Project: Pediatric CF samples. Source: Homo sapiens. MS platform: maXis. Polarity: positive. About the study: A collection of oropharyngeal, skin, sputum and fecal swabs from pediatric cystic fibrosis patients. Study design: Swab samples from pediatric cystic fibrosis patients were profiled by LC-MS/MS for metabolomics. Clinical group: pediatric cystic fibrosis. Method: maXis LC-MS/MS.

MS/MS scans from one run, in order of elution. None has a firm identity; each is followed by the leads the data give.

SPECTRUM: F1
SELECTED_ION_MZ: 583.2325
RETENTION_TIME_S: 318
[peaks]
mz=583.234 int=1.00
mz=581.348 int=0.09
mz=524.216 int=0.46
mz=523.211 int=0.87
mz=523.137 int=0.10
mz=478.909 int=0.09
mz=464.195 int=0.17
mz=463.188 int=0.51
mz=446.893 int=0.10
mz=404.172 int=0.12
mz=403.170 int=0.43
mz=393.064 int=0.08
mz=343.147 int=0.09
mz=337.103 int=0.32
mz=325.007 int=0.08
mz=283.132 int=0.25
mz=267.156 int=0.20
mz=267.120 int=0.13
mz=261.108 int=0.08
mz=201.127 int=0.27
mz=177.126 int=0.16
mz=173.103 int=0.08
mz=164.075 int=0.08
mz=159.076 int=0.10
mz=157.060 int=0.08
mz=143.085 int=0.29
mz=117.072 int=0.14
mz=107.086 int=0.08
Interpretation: Best ion formula, uncertain: C26H40NaO13+. A better scan would help confirm this. Estimated probability 0.80.
Peaks: 143.085 C11H11+; 177.126 C12H17O+; 201.127 C14H17O+; 261.108 C13H18NaO4+; 267.120 C12H20NaO5+; 267.156 C13H24NaO4+; 283.132 C18H19O3+; 403.170 C20H28NaO7+; 523.211 C24H36NaO11+ (loss of C2H4O2); 583.234 C26H40NaO13+ (precursor)

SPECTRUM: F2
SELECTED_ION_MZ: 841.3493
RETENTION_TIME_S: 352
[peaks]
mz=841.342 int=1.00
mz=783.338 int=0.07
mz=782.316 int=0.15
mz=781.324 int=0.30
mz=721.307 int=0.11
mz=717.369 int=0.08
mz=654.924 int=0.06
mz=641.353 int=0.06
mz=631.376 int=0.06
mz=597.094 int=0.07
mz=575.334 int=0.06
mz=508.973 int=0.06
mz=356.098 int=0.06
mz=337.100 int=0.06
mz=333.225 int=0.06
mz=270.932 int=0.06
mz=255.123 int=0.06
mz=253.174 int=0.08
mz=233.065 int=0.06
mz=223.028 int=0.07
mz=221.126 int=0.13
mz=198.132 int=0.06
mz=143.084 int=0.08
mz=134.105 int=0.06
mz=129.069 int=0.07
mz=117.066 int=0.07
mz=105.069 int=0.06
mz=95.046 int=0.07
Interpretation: Low-mass fragments fit 129.069 C10H9+, 105.069 C8H9+.

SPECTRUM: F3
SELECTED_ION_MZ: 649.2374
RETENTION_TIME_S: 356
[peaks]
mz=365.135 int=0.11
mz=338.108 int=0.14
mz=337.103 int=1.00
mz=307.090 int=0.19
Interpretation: Tentative formulas, best first: C26H41N4O13S+ (100% of fragment height).

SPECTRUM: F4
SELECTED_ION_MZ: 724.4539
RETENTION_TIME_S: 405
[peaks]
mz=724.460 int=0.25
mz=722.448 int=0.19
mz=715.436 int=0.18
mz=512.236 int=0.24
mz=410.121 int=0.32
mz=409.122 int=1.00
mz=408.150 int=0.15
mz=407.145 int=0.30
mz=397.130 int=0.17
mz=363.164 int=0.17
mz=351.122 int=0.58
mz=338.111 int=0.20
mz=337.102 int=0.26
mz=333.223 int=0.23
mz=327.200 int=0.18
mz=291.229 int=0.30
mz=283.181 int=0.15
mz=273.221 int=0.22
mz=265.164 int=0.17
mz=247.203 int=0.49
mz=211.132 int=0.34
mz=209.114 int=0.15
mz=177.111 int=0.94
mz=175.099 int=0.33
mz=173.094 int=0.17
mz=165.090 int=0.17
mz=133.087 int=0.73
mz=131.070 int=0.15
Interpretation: Low-mass fragments fit 131.070 C6H11O3+.

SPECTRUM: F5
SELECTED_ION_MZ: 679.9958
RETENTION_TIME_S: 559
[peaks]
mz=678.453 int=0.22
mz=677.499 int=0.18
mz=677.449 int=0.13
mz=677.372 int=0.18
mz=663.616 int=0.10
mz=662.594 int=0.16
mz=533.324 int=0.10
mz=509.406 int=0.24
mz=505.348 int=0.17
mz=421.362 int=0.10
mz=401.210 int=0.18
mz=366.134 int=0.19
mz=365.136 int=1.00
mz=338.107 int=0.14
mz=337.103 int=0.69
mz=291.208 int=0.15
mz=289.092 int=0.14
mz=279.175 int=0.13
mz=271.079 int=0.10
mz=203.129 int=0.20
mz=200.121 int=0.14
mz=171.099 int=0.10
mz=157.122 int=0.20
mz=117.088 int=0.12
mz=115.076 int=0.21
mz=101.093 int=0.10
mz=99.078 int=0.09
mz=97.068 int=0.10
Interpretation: Low-mass fragments fit 157.122 C9H17O2+, 115.076 C6H11O2+.

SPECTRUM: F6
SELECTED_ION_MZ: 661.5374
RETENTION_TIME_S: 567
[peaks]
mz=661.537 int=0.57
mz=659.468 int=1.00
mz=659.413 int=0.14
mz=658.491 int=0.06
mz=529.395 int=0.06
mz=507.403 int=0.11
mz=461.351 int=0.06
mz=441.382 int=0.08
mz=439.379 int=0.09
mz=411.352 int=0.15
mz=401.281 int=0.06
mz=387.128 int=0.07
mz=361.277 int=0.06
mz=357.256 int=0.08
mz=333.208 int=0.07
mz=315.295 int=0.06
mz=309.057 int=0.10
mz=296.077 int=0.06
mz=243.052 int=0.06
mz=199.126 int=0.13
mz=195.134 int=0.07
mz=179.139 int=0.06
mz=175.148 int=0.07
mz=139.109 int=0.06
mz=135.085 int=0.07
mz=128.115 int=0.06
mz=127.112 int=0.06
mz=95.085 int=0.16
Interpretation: Low-mass fragments fit 127.112 C8H15O+, 95.085 C7H11+.

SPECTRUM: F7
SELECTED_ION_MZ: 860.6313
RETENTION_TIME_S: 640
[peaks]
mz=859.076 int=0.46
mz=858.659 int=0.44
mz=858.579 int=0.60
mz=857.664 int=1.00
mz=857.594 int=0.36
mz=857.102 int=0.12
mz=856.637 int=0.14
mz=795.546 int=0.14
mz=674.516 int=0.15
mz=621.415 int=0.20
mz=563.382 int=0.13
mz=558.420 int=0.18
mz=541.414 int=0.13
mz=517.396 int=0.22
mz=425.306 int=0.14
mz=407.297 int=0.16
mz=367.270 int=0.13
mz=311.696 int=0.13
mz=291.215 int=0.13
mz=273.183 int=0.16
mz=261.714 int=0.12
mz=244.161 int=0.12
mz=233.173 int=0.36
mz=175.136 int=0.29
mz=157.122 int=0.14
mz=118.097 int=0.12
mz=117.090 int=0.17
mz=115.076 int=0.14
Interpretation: Low-mass fragments fit 157.122 C9H17O2+, 118.097 C4H12N3O+, 115.076 C6H11O2+.

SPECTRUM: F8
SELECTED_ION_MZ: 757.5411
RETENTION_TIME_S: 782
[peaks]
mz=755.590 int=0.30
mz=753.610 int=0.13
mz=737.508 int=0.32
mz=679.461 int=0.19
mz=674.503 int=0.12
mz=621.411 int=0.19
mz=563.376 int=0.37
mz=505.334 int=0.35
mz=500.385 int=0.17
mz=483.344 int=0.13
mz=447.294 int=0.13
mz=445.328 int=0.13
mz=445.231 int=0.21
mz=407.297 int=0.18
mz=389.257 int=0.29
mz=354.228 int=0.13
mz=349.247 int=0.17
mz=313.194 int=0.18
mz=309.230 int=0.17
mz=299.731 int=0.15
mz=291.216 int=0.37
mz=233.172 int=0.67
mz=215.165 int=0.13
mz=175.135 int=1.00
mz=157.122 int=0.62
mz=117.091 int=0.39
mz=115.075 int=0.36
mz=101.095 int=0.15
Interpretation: Low-mass fragments fit 117.091 C6H13O2+, 115.075 C6H11O2+.
